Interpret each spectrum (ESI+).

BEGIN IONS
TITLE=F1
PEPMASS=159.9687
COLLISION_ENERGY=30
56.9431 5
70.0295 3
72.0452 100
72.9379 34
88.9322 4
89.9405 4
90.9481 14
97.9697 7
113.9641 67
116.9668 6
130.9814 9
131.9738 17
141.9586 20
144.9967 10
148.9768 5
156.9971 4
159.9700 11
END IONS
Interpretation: Likely inorganic or metal-containing ion. A better scan would help confirm this. Retention 1533 s.

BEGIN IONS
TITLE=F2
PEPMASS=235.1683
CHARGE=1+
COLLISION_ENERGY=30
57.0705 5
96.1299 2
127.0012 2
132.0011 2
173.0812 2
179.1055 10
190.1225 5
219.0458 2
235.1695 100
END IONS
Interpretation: Ion formula C15H23O2+; adduct and structure open. A better scan would help confirm this. Retention 1533 s.

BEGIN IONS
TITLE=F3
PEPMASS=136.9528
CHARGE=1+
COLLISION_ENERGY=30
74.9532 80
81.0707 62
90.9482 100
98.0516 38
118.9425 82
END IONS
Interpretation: Likely inorganic or metal-containing ion. Retention 1533 s.

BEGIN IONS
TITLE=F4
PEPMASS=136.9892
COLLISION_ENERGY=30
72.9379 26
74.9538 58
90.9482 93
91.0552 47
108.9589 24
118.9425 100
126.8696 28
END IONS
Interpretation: Likely inorganic or metal-containing ion. Retention 1535 s.

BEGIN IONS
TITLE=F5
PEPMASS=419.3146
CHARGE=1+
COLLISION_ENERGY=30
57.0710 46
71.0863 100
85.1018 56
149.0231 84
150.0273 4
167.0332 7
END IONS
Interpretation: Fragments with one fitting formula: 85.1018 C6H13+, 71.0863 C5H11+. Retention 1537 s.

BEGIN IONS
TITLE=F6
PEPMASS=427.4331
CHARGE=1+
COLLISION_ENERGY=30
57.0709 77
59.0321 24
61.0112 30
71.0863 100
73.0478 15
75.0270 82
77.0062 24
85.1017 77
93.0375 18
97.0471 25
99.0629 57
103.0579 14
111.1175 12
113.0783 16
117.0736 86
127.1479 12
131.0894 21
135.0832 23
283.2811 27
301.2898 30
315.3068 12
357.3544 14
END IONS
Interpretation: Fragments with one fitting formula: 111.1175 C8H15+, 85.1017 C6H13+, 71.0863 C5H11+. Retention 1535 s.

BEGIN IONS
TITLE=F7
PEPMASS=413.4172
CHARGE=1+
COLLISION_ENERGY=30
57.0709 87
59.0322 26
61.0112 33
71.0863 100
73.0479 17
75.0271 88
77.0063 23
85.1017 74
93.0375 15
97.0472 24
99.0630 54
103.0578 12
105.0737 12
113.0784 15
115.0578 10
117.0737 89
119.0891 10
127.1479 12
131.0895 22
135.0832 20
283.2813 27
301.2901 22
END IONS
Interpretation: Fragments with one fitting formula: 85.1017 C6H13+, 71.0863 C5H11+. Retention 1532 s.

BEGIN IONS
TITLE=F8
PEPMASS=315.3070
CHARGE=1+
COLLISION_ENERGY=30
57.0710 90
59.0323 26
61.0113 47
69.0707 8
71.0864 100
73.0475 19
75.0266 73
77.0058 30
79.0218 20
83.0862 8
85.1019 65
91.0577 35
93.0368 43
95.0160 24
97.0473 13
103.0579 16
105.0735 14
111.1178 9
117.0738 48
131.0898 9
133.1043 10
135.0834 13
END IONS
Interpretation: Fragments with one fitting formula: 111.1178 C8H15+, 85.1019 C6H13+, 83.0862 C6H11+, 71.0864 C5H11+, 69.0707 C5H9+. Retention 1537 s.

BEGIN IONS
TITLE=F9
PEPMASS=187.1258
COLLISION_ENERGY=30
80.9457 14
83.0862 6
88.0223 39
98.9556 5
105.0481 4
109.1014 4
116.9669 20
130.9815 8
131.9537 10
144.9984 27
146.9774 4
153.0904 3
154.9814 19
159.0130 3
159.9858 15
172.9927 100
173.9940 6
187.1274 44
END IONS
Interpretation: C9H19N2S+; most likely C9H18N2S as [M+H]+. No structure assigned. Much of the strong signal is not assigned to this ion. The spectrum may be mixed. Retention 1533 s.

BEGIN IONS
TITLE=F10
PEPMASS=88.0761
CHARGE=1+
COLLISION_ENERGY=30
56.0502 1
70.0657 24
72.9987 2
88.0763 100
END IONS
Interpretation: Ion formula C4H10NO+; adduct and structure open. Retention 1534 s.
Candidates, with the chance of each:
Diethanolamine, OCCNCCO as [M+H-H2O]+ 0.28
1,2-dimethylaziridin-2-ol, CN1CC1(C)O as [M+H]+ 0.05
2-(1-Aziridinyl)ethanol, OCCN1CC1 as [M+H]+ 0.04
none of these 0.63

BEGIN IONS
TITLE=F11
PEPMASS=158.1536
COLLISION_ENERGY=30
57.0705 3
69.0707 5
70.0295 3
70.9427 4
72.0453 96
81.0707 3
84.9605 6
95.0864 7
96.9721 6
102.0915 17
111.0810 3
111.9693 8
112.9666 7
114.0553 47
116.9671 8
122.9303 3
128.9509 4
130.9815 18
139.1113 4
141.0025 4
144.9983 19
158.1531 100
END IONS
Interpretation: C9H20NO+; most likely C9H19NO as [M+H]+. No structure assigned. Retention 1533 s.

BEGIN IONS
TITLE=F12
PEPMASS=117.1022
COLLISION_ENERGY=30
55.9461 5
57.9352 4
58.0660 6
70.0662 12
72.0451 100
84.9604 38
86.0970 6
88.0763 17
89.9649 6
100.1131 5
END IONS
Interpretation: C5H13N2O+; most likely C5H12N2O as [M+H]+. No structure assigned. The spectrum may be mixed. Retention 1536 s.
Candidates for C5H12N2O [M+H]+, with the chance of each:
Tetramethylurea, CN(C)C(=O)N(C)C 0.53
3-amino-N,N-dimethylpropanamide, CN(C)C(=O)CCN 0.03
none of these 0.44

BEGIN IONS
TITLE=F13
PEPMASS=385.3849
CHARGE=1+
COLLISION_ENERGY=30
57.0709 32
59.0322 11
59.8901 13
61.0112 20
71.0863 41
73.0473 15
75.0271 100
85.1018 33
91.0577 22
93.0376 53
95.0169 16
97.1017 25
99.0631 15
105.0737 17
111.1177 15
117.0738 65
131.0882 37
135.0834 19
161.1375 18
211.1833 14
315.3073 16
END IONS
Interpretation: Fragments with one fitting formula: 111.1177 C8H15+, 97.1017 C7H13+, 85.1018 C6H13+, 71.0863 C5H11+. Retention 1537 s.

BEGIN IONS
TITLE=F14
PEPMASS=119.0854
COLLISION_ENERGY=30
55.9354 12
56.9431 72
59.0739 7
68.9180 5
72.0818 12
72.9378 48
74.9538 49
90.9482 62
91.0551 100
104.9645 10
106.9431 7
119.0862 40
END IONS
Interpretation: Ion formula C9H11+; adduct and structure open. May be an in-source fragment. Much of the strong signal is not assigned to this ion. The spectrum may be mixed. Retention 1536 s.

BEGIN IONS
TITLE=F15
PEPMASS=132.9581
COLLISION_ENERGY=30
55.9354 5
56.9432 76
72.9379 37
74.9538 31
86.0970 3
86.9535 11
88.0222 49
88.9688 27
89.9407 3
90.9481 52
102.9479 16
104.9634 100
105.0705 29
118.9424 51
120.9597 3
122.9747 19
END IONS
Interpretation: Likely inorganic or metal-containing ion. Retention 1535 s.

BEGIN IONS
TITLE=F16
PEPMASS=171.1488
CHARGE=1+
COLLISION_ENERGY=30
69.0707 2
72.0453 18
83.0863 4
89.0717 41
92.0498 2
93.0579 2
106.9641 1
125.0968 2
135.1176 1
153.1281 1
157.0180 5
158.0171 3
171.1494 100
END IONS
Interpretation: [M+H]+ of C9H18N2O; best candidate, uncertain: 3-Cyclohexyl-1,1-dimethylurea, CN(C)C(=O)NC1CCCCC1. Retention 1534 s.
Candidates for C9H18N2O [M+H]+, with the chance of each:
3-Cyclohexyl-1,1-dimethylurea, CN(C)C(=O)NC1CCCCC1 0.64
none of these 0.36

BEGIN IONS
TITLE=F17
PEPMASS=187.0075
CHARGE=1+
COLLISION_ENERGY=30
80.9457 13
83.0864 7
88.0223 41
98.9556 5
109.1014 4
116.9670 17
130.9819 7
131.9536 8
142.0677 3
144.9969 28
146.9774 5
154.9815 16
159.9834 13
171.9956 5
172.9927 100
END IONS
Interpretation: Mass differences fit CH4O to 154.9815, C2H2O to 144.9969. Retention 1536 s.

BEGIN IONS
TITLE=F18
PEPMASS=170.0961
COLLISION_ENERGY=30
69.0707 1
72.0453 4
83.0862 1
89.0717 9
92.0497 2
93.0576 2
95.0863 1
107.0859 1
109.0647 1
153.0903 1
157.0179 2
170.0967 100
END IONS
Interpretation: Ion formula C12H12N+; adduct and structure open. Retention 1535 s.

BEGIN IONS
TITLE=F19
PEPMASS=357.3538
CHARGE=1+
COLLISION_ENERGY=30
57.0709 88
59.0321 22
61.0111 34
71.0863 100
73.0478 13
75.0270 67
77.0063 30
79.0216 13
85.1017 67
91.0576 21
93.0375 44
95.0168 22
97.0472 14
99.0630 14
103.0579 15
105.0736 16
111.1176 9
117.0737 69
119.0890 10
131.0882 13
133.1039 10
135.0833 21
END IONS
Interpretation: Fragments with one fitting formula: 111.1176 C8H15+, 85.1017 C6H13+, 71.0863 C5H11+. Retention 1535 s.

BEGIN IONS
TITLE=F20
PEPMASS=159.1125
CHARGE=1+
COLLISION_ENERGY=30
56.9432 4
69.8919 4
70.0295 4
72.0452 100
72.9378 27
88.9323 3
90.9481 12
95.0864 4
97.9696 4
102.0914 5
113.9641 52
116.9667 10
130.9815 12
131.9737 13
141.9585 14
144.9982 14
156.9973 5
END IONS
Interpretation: C7H15N2O2+; most likely C7H14N2O2 as [M+H]+. No structure assigned. Retention 1537 s.

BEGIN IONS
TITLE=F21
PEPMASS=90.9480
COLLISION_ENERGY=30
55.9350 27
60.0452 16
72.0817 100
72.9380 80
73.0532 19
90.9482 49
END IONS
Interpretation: Mass differences fit H2O to 72.9380. Retention 1536 s.

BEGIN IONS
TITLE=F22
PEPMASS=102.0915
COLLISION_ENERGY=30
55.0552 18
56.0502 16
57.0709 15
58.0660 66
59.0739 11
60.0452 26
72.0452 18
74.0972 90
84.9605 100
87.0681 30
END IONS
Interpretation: Best ion formula, uncertain: C5H12NO+. Retention 1533 s.

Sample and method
Organism: Homo sapiens
Mass spectrometer: Agilent 6545 QTOF
Genotype: control (empty vector)
Material: breast cancer cells
Strain: MDA-MB-231
Extract: 80% methanol
Sample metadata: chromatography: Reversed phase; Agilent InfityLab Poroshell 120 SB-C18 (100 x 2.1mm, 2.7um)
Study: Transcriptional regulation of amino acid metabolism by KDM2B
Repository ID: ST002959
